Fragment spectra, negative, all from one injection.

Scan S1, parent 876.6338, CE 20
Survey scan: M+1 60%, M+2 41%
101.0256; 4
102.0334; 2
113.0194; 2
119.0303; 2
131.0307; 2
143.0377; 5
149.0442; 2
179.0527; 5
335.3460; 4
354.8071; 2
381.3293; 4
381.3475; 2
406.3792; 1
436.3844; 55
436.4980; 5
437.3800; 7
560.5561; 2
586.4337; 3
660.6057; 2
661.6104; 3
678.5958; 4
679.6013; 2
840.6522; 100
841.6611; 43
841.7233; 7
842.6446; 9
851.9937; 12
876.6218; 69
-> A weak lead: HexCer 42:2;O4, C48H91NO10, [M+Cl]-. Confidence 0.94. Retention 291 s.
Fragment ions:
- m/z 840.6522 C48H90NO10- (HCl lost)
- m/z 437.3800 C31H49O-
- m/z 381.3293 C25H46Cl-

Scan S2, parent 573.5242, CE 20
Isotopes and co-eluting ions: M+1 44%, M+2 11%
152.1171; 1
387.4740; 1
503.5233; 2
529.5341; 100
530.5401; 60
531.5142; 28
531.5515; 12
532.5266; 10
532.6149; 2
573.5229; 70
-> Likely formula C38H70O3 ([M-H]-, ion C38H69O3-). Confidence 0.88. Retention 425 s.
Structure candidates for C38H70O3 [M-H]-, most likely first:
- CCCCCCCCCCCCCCCCCCCCCCCCCCCCCCCCCc1cc(O)cc(=O)o1 (in silico): 0.13
- none of these: 0.87
Fragment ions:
- m/z 573.5229 C38H69O3- precursor
- m/z 531.5142 C36H67O2- (C2H2O lost)
- m/z 529.5341 C37H69O- (CO2 lost)

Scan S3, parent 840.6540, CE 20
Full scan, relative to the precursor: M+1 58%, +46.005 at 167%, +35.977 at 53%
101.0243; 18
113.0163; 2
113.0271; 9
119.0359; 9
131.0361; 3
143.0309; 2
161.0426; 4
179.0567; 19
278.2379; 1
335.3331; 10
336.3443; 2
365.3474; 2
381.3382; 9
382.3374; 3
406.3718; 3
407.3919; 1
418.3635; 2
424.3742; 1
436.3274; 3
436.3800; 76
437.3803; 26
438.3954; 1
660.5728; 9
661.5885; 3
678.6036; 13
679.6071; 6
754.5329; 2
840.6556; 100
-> A weak lead: HexCer 42:2;O4, C48H91NO10, [M-H]-. Confidence 0.70. Retention 290 s.
Fragment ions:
- m/z 840.6556 C48H90NO10- precursor
- m/z 678.6036 C42H80NO5-
- m/z 660.5728 C45H74NO2-
- m/z 437.3803 C31H49O-
- m/z 436.3800 C27H50NO3-
- m/z 381.3382 C24H45O3-
- m/z 335.3331 C23H43O-
- m/z 179.0567 C6H11O6-
- m/z 119.0359 C4H7O4-
- m/z 101.0243 C4H5O3-

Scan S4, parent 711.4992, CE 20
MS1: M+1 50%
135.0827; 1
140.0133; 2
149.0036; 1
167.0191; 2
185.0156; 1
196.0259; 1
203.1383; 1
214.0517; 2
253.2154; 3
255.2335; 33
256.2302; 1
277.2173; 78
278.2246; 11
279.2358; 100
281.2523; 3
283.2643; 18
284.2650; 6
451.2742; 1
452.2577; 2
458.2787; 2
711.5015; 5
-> Ion formula C40H72O8P-; adduct and structure open. Confidence 1.00. Retention 251 s.
Fragment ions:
- m/z 711.5015 C40H72O8P- precursor
- m/z 283.2643 C18H35O2-
- m/z 277.2173 C18H29O2-
- m/z 255.2335 C16H31O2-

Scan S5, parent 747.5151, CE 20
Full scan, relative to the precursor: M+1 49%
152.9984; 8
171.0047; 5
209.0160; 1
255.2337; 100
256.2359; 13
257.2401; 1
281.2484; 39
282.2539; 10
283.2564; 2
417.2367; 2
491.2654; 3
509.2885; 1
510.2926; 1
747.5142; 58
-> Tentative composition C40H76O10P-. Retention 241 s.
Fragment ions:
- m/z 747.5142 C40H76O10P- precursor
- m/z 281.2484 C18H33O2-
- m/z 255.2337 C16H31O2-

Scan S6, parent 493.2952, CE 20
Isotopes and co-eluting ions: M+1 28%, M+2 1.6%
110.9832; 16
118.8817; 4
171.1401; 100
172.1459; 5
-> Tentatively CCCCCCCCCC(=O)OCC(COP(=O)(O)OC)OC(=O)CCCCCCCCC (C24H47O8P, [M-H]-). Confidence 0.55. Retention 131 s.
Structure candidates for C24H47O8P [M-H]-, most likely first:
- CCCCCCCCCC(=O)OCC(COP(=O)(O)OC)OC(=O)CCCCCCCCC: 0.55
- CCCCCCCCCC(=O)OCC(COP(=O)(O)OCC)OC(=O)CCCCCCCC: 0.03
- none of these: 0.42
Fragment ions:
- m/z 171.1401 C10H19O2-

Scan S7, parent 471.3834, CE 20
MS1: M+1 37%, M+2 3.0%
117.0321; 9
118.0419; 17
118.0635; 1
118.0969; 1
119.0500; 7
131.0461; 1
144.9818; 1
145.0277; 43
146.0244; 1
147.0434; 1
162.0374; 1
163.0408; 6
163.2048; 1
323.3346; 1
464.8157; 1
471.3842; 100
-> Tentative composition C31H51O3-. This spectrum alone may not be enough to confirm it. Retention 292 s.

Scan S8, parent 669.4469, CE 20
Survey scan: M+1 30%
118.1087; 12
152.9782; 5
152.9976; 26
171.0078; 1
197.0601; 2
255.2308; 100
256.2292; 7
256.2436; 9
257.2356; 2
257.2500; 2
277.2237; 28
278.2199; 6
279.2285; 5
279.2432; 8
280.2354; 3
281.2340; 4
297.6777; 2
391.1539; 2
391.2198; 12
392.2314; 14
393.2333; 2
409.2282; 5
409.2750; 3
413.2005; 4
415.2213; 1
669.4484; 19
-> Ion formula C37H66O8P-; adduct and structure open. A better scan would help confirm this. Retention 275 s.

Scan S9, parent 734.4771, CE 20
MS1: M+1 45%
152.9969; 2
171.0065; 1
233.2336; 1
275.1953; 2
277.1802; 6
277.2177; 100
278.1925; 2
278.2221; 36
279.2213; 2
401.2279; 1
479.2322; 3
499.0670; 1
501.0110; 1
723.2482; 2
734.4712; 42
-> Probably PE 36:6, C41H70NO8P, as [M-H]-. Confidence 0.86. Retention 189 s.
Fragment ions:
- m/z 734.4712 C41H69NO8P- precursor
- m/z 277.2177 C18H29O2-
- m/z 277.1802 C17H25O3-

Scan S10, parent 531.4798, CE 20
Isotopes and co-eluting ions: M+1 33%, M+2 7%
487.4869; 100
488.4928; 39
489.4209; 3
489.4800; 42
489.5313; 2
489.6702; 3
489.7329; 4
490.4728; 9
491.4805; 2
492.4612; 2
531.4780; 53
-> Likely formula C35H64O3 ([M-H]-, ion C35H63O3-). A better scan would help confirm this. Confidence 0.89. Retention 379 s.
Structure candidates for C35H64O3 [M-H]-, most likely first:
- CCCCCCCCCCCCCCCCCCCCCCCCCCCCCCc1cc(O)cc(=O)o1 (in silico): 0.11
- none of these: 0.89
Fragment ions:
- m/z 531.4780 C35H63O3- precursor
- m/z 487.4869 C34H63O- (CO2 lost)

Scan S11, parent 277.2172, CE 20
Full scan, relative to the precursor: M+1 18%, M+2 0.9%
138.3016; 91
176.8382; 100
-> Tentative composition C18H29O2-. A better scan would help confirm this. Much of the strong signal is not assigned to this ion. Retention 143 s.

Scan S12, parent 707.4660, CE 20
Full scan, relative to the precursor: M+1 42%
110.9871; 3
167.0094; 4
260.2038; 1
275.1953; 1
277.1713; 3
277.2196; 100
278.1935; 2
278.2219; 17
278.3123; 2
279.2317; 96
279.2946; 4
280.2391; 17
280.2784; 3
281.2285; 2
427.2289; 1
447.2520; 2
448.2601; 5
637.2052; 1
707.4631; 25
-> Likely formula C40H69O8P ([M-H]-, ion C40H68O8P-). Retention 220 s.

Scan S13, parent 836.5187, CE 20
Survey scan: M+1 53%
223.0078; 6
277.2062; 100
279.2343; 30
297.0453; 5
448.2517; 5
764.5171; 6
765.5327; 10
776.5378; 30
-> Tentative composition C43H80ClNO10P-. Another ion of the same compound would help confirm this. Confidence 0.65. Retention 228 s.
Fragment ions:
- m/z 279.2343 C18H31O2-

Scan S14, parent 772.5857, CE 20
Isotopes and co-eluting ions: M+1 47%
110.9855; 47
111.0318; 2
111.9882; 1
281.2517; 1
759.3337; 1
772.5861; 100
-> Tentative composition C43H83NO8P-. Confidence 0.53. Retention 261 s.
Fragment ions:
- m/z 772.5861 C43H83NO8P- precursor
- m/z 110.9855 CH4O4P-

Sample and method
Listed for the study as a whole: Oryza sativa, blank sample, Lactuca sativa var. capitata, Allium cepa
Acquired on: Waters Xevo G2 Q-Tof
Run details: tissue: leaf, stem; organism: Eutrema japonicum
Project: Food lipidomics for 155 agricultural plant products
